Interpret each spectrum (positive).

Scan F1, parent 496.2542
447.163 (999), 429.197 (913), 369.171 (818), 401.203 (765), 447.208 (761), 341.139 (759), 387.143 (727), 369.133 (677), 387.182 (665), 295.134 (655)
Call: Ion C25H38NO9+, likely [M+NH4]+ of C25H34O9; structure open. Much of the strong signal is not assigned to this ion. Retention 8.4 min.

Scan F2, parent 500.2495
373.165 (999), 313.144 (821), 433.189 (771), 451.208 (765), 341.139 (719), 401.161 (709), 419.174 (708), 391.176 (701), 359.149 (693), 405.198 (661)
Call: Tentative composition C24H38NO10+. Retention 8.4 min.

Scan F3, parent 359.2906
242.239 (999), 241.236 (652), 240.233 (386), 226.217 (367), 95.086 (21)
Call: Composition C19H39N2O4+; not identified further. A better scan would help confirm this. Retention 8.4 min.

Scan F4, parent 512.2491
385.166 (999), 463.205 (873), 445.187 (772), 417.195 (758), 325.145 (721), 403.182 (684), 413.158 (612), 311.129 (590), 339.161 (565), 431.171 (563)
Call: Ion C25H38NO10+, likely [M+NH4]+ of C25H34O10; structure open. Retention 8.5 min.

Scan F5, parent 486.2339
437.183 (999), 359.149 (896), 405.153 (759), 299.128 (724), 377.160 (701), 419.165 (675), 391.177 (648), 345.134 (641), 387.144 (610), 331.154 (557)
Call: Ion C23H36NO10+, likely [M+NH4]+ of C23H32O10; structure open. Retention 8.5 min.

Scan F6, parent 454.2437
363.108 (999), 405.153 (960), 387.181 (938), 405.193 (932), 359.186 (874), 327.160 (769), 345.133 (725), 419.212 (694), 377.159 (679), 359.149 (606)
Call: Ion C23H36NO8+, likely [M+NH4]+ of C23H32O8; structure open. Retention 8.5 min.

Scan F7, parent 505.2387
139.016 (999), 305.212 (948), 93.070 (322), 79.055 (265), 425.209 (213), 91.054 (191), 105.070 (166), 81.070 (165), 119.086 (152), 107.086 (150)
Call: Small ions: 119.086 C9H11+, 107.086 C8H11+, 105.070 C8H9+, 93.070 C7H9+, 91.054 C7H7+, 81.070 C6H9+, 79.055 C6H7+. Commonly read as 91.054 (benzyl or tropylium), though other structures fit. Retention 8.6 min.

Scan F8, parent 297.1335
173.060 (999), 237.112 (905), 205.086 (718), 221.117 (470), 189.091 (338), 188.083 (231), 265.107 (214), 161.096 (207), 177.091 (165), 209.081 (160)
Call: Ion C15H21O6+, likely [M+H]+ of C15H20O6; structure open. Retention 8.6 min.
Peaks: m/z 265.107 C14H17O5+ (CH4O lost); m/z 237.112 C13H17O4+ (C2H4O2 lost); m/z 221.117 C13H17O3+ (C2H4O3 lost); m/z 209.081 C11H13O4+ (C4H8O2 lost); m/z 205.086 C12H13O3+ (C3H8O3 lost); m/z 189.091 C12H13O2+; m/z 188.083 C12H12O2+•; m/z 177.091 C11H13O2+; m/z 161.096 C11H13O+

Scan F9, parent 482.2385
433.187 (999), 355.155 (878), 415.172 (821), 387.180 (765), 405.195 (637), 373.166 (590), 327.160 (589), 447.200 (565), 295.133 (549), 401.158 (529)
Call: Ion C24H36NO9+, likely [M+NH4]+ of C24H32O9; structure open. Retention 8.7 min.

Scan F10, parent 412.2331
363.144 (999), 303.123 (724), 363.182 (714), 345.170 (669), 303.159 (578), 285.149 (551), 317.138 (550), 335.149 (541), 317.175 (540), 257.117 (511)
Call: Ion C21H34NO7+, likely [M+NH4]+ of C21H30O7; structure open. Retention 8.7 min.
Peaks: m/z 363.182 C20H27O6+ (CH7NO lost); m/z 345.170 C20H25O5+ (CH9NO2 lost); m/z 335.149 C18H23O6+ (C3H11NO lost); m/z 317.175 C19H25O4+ (C2H9NO3 lost); m/z 317.138 C18H21O5+ (C3H13NO2 lost); m/z 303.159 C18H23O4+; m/z 285.149 C18H21O3+

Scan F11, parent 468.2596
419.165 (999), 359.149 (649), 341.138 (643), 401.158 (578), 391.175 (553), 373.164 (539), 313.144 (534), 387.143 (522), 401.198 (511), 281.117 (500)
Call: Ion C24H38NO8+, likely [M+NH4]+ of C24H34O8; structure open. Much of the strong signal is not assigned to this ion. Retention 8.8 min.

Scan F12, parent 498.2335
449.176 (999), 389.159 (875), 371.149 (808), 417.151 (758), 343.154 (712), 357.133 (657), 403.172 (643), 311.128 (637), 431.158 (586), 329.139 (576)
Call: Tentative composition C24H36NO10+. Retention 8.8 min.

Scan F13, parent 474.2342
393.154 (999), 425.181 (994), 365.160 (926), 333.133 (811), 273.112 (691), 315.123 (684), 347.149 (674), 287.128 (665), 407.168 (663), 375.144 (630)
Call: Tentative composition C22H36NO10+. Retention 8.8 min.
Peaks: m/z 425.181 C21H29O9+ (CH7NO lost); m/z 393.154 C20H25O8+ (C2H11NO2 lost); m/z 375.144 C20H23O7+ (C2H13NO3 lost); m/z 365.160 C19H25O7+; m/z 347.149 C19H23O6+

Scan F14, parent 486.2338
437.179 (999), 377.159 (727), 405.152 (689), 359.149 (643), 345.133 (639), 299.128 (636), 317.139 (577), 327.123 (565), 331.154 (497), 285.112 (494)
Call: Ion C23H36NO10+, likely [M+NH4]+ of C23H32O10; structure open. Retention 8.9 min.

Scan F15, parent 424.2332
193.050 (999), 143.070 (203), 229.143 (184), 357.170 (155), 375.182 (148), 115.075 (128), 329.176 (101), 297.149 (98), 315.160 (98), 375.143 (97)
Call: Ion C22H34NO7+, likely [M+NH4]+ of C22H30O7; structure open. Retention 8.9 min.
Peaks: m/z 375.182 C21H27O6+ (CH7NO lost); m/z 357.170 C21H25O5+ (CH9NO2 lost); m/z 329.176 C20H25O4+ (C2H9NO3 lost); m/z 315.160 C19H23O4+; m/z 297.149 C19H21O3+; m/z 229.143 C12H21O4+; m/z 193.050 C10H9O4+; m/z 143.070 C7H11O3+; m/z 115.075 C6H11O2+

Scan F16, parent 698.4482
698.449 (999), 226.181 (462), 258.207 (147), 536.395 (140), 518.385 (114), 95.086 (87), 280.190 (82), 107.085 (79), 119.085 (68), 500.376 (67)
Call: Tentative composition C37H64NO11+. Retention 8.9 min.
Structure candidates for C37H60O11 [M+NH4]+, most likely first: CC(=O)OC(C1CC(C)C2C(O)(O1)C(O)C1(C)C3CCC4C(C)(C)C(OC5OCC(O)C(O)C5O)CCC45CC35CCC21C)C(C)(C)O: 13%; something else: 87%
Peaks: m/z 698.449 precursor; m/z 536.395 C31H54NO6+; m/z 518.385 C31H52NO5+; m/z 258.207 C14H28NO3+; m/z 226.181 C13H24NO2+; m/z 119.085 C9H11+; m/z 107.085 C8H11+; m/z 95.086 C7H11+

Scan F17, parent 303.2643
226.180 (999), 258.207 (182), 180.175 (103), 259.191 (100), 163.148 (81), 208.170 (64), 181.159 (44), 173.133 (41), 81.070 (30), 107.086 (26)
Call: Tentative composition C16H35N2O3+. Retention 9.0 min.
Peaks: m/z 258.207 C14H28NO3+ (C2H7N lost); m/z 226.180 C13H24NO2+ (C3H11NO lost); m/z 208.170 C13H22NO+ (C3H13NO2 lost); m/z 163.148 C12H19+

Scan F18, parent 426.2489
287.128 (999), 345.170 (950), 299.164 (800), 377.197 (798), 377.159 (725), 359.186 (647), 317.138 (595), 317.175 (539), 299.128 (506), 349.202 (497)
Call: Ion C22H36NO7+, likely [M+NH4]+ of C22H32O7; structure open. Much of the strong signal is not assigned to this ion. Retention 9.1 min.

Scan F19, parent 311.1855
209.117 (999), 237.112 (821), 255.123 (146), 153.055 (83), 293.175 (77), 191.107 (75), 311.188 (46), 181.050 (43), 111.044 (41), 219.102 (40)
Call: Ion C17H27O5+, likely [M+H]+ of C17H26O5; structure open. Retention 9.1 min.
Peaks: m/z 311.188 precursor; m/z 293.175 C17H25O4+ (H2O lost); m/z 255.123 C13H19O5+ (C4H8 lost); m/z 237.112 C13H17O4+ (C4H10O lost); m/z 209.117 C12H17O3+; m/z 191.107 C12H15O2+; m/z 181.050 C9H9O4+; m/z 153.055 C8H9O3+; m/z 111.044 C6H7O2+

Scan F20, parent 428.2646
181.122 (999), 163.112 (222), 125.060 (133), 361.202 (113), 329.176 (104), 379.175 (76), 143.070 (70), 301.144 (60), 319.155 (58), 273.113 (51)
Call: Ion C22H38NO7+, likely [M+NH4]+ of C22H34O7; structure open. Retention 9.1 min.
Peaks: m/z 361.202 C21H29O5+ (CH9NO2 lost); m/z 329.176 C20H25O4+ (C2H13NO3 lost); m/z 181.122 C11H17O2+; m/z 163.112 C11H15O+; m/z 143.070 C7H11O3+; m/z 125.060 C7H9O2+

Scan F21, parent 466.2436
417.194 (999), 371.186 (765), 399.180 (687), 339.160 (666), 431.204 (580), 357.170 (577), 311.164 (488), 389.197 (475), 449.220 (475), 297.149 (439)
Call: Composition C24H36NO8+; not identified further. Retention 9.2 min.
Peaks: m/z 399.180 C23H27O6+ (CH9NO2 lost); m/z 389.197 C22H29O6+ (C2H7NO2 lost); m/z 371.186 C22H27O5+ (C2H9NO3 lost); m/z 357.170 C21H25O5+; m/z 339.160 C21H23O4+

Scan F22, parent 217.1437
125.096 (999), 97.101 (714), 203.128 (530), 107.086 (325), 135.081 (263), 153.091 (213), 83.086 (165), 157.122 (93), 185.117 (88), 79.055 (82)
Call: Likely Dimethyl azelate, COC(=O)CCCCCCCC(=O)OC (C11H20O4, [M+H]+). Class: Fatty Acyls. Retention 9.2 min.
Structure candidates for C11H20O4 [M+H]+, most likely first: Dimethyl azelate, COC(=O)CCCCCCCC(=O)OC: 71%; 10-Methoxy-10-oxodecanoic acid, COC(=O)CCCCCCCCC(=O)O: 4%; something else: 25%
Peaks: m/z 203.128 C10H19O4+ (CH2 lost); m/z 185.117 C10H17O3+ (CH4O lost); m/z 157.122 C9H17O2+ (C2H4O2 lost); m/z 153.091 C9H13O2+ (C2H8O2 lost); m/z 135.081 C9H11O+ (C2H10O3 lost); m/z 125.096 C8H13O+ (C3H8O3 lost); m/z 107.086 C8H11+; m/z 97.101 C7H13+; m/z 83.086 C6H11+; m/z 79.055 C6H7+

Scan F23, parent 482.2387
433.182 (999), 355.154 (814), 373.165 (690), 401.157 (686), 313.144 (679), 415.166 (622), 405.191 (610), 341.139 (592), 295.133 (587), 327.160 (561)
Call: Ion C24H36NO9+, likely [M+NH4]+ of C24H32O9; structure open. Retention 9.3 min.
Peaks: m/z 405.191 C22H29O7+ (C2H7NO2 lost); m/z 373.165 C21H25O6+; m/z 355.154 C21H23O5+

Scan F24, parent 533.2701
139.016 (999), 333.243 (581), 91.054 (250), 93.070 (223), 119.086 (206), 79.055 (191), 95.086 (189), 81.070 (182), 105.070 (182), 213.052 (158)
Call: Small ions: 119.086 C9H11+, 105.070 C8H9+, 95.086 C7H11+, 93.070 C7H9+, 91.054 C7H7+, 81.070 C6H9+, 79.055 C6H7+. Commonly read as 91.054 (benzyl or tropylium), though other structures fit. Tentative formulas, best first: C26H46O7PS+ (100% of fragment height). Retention 9.3 min.

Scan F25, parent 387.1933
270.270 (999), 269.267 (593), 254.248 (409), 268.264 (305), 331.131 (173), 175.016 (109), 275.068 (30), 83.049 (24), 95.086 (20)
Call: Tentative composition C21H27N2O5+. A better scan would help confirm this. Much of the strong signal is not assigned to this ion. Retention 9.5 min.

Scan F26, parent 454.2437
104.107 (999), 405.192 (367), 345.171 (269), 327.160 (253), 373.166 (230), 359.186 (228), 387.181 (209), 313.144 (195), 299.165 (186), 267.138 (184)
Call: Tentative composition C23H36NO8+. Retention 9.6 min.
Peaks: m/z 405.192 C22H29O7+ (CH7NO lost); m/z 387.181 C22H27O6+ (CH9NO2 lost); m/z 373.166 C21H25O6+ (C2H11NO2 lost); m/z 359.186 C21H27O5+ (C2H9NO3 lost); m/z 345.171 C20H25O5+; m/z 327.160 C20H23O4+

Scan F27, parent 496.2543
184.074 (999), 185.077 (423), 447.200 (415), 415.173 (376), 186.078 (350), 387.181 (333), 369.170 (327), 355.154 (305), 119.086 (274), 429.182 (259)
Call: Small ions: 119.086 C9H11+. Retention 9.6 min.

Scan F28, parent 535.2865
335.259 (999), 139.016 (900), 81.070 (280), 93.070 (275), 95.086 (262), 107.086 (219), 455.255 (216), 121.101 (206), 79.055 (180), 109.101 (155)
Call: Small ions: 121.101 C9H13+, 109.101 C8H13+, 107.086 C8H11+, 95.086 C7H11+, 93.070 C7H9+, 81.070 C6H9+, 79.055 C6H7+. Retention 9.6 min.

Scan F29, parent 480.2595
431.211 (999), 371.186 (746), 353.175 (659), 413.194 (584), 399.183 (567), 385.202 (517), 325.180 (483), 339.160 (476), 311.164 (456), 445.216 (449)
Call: Composition C25H38NO8+; not identified further. Retention 9.6 min.
Peaks: m/z 385.202 C23H29O5+ (C2H9NO3 lost); m/z 371.186 C22H27O5+; m/z 353.175 C22H25O4+

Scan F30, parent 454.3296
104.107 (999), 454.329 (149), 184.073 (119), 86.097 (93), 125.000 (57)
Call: Probably LPC O-14:0, C22H48NO6P, as [M+H]+. Retention 9.6 min.
Peaks: m/z 454.329 precursor; m/z 184.073 C5H15NO4P+; m/z 125.000 C2H6O4P+; m/z 104.107 C5H14NO+; m/z 86.097 C5H12N+

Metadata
Source given for the study: Ocean Environmental Samples
Acquired on: Q Exactive
Study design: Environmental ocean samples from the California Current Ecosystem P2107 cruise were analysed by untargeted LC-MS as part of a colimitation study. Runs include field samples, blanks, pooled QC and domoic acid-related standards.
Method: Q Exactive
Title: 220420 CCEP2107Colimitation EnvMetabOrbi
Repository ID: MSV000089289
